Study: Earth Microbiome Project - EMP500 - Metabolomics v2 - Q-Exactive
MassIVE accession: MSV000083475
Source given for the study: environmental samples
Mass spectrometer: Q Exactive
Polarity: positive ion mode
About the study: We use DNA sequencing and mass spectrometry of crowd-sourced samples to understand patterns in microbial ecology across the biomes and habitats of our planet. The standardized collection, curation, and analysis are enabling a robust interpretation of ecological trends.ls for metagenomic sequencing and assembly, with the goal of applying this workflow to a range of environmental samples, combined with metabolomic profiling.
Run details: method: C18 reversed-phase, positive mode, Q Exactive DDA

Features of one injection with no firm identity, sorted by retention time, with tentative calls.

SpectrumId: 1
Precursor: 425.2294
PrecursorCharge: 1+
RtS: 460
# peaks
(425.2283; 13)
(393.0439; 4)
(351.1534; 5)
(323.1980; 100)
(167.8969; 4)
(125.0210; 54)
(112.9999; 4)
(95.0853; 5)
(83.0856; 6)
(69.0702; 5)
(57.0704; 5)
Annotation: Best ion formula, uncertain: C24H34NaO5+.
Chance of each structure for C24H34O5 [M+Na]+: CC(=O)OCC(=O)C1(O)CCC2C3CC(C)C4=CC(=O)CCC4(C)C3CCC21C, p=0.11; none of these, p=0.89
Peak assignments: 425.2283 precursor; 323.1980 C20H28NaO2+; 125.0210 C4H6NaO3+; 95.0853 C7H11+; 83.0856 C6H11+; 69.0702 C5H9+; 57.0704 C4H9+

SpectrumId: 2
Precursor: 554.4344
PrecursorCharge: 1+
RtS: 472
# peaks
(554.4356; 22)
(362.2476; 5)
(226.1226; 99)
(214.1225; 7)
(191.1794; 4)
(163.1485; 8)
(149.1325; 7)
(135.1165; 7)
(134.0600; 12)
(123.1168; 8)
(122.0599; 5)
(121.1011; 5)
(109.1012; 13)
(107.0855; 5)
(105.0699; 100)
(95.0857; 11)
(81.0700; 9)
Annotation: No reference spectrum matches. Tentative formulas, best first: C39H56NO+ (100% of fragment height); C31H60N3O3S+ (100% of fragment height). Small ions: 163.1485 C12H19+, 149.1325 C11H17+, 135.1165 C10H15+, 123.1168 C9H15+, 122.0599 C7H8NO+, 121.1011 C9H13+, 109.1012 C8H13+, 105.0699 C8H9+, 95.0857 C7H11+, 81.0700 C6H9+.

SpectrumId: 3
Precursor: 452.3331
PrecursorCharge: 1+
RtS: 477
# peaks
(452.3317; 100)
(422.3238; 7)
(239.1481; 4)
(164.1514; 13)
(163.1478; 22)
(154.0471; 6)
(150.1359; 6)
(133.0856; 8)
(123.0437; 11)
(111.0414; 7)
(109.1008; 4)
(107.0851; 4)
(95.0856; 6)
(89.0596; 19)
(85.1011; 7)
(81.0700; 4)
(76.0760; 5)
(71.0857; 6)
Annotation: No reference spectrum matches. Formula: undetermined. Small ions: 163.1478 C12H19+, 133.0856 C6H13O3+, 123.0437 C7H7O2+, 109.1008 C8H13+, 107.0851 C8H11+, 95.0856 C7H11+, 89.0596 C4H9O2+, 85.1011 C6H13+, 81.0700 C6H9+, 76.0760 C3H10NO+, 71.0857 C5H11+. Commonly read as 133.0856 (polyethylene glycol unit), 89.0596 (polyethylene glycol unit), though other structures fit.

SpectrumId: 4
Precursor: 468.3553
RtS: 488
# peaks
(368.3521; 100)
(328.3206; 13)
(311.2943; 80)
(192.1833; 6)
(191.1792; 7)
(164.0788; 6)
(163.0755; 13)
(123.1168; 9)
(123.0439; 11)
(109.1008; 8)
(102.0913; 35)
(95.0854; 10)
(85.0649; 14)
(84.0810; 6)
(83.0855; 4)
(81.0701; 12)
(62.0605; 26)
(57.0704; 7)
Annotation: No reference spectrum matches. Formula: undetermined. Small ions: 123.1168 C9H15+, 123.0439 C7H7O2+, 109.1008 C8H13+, 102.0913 C5H12NO+, 95.0854 C7H11+, 85.0649 C5H9O+, 84.0810 C5H10N+, 81.0701 C6H9+, 62.0605 C2H8NO+, 57.0704 C4H9+.

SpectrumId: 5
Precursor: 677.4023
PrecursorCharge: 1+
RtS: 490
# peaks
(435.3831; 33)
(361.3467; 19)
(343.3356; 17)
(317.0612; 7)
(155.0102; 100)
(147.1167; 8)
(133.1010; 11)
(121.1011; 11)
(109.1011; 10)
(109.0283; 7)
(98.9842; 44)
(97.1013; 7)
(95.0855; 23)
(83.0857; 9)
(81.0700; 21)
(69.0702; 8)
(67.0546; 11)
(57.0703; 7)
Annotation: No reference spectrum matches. Tentative formulas, best first: C34H62O11P+ (96% of fragment height); C39H58NaO8+ (96% of fragment height). Top candidate: [M+H]+ of C34H61O11P. Assuming C34H62O11P+: fragments: 435.3831 C28H51O3+, 361.3467 C25H45O+, 343.3356 C25H43+, 155.0102 C3H8O5P+, 147.1167 C11H15+, 133.1010 C10H13+, 121.1011 C9H13+, 109.1011 C8H13+, 109.0283 C6H5O2+, 98.9842 H4O4P+, 97.1013 C7H13+, 95.0855 C7H11+, 83.0857 C6H11+, 81.0700 C6H9+, 69.0702 C5H9+, 67.0546 C5H7+, 57.0703 C4H9+.

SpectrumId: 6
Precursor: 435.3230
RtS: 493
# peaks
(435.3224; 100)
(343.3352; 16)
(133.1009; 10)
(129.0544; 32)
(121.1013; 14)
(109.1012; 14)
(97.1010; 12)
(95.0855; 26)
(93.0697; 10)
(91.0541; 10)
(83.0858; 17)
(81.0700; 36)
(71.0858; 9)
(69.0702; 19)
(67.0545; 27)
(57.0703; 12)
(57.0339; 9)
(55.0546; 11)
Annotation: Best ion formula, uncertain: C28H44NaO2+. Another ion of the same compound would help confirm this.
Peak assignments: 435.3224 precursor; 343.3352 C25H43+ (C3HNaO2 lost); 133.1009 C10H13+; 121.1013 C9H13+; 109.1012 C8H13+; 97.1010 C7H13+; 95.0855 C7H11+; 93.0697 C7H9+; 91.0541 C7H7+; 83.0858 C6H11+; 81.0700 C6H9+; 71.0858 C5H11+; 69.0702 C5H9+; 67.0545 C5H7+; 57.0703 C4H9+; 57.0339 C3H5O+; 55.0546 C4H7+

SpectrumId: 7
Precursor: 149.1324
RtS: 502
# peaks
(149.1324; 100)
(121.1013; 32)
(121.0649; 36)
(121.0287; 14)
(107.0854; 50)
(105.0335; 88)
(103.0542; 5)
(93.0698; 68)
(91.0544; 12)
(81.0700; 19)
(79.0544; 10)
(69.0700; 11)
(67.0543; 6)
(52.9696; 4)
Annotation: The ion is C11H17+.
Peak assignments: 149.1324 precursor; 121.1013 C9H13+ (C2H4 lost); 107.0854 C8H11+ (C3H6 lost); 93.0698 C7H9+ (C4H8 lost); 91.0544 C7H7+ (C4H10 lost); 81.0700 C6H9+ (C5H8 lost); 79.0544 C6H7+ (C5H10 lost); 69.0700 C5H9+ (C6H8 lost); 67.0543 C5H7+ (C6H10 lost)

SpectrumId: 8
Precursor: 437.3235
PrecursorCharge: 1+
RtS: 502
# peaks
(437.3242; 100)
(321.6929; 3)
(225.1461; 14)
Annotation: Best ion formula, uncertain: C24H46NaO5+. Another ion of the same compound would help confirm this.
Peak assignments: 437.3242 precursor; 225.1461 C11H22NaO3+

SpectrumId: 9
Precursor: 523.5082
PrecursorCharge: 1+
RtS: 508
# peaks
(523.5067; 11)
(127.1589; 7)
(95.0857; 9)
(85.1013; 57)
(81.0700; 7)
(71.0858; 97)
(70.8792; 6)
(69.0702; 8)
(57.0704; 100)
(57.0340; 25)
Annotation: Best ion formula, uncertain: C34H67O3+.
Peak assignments: 523.5067 precursor; 95.0857 C7H11+; 85.1013 C6H13+; 81.0700 C6H9+; 71.0858 C5H11+; 69.0702 C5H9+; 57.0704 C4H9+; 57.0340 C3H5O+
